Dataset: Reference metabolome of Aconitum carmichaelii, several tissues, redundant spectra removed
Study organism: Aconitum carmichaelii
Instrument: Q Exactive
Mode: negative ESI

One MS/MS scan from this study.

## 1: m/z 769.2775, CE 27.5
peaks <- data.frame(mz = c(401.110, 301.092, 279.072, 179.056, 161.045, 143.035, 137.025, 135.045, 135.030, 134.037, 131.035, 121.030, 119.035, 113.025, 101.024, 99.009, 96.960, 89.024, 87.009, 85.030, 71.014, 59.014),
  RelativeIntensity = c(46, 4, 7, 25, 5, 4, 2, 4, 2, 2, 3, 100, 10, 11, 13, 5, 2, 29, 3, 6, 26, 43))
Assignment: By mass alone: 119.035 C4H7O4-, 113.025 C5H5O3-, 101.024 C4H5O3-, 89.024 C3H5O3-, 85.030 C4H5O2-, 71.014 C3H3O2-, 59.014 C2H3O2-. Possible markers: 89.024 (lactate). Formula: undetermined. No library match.
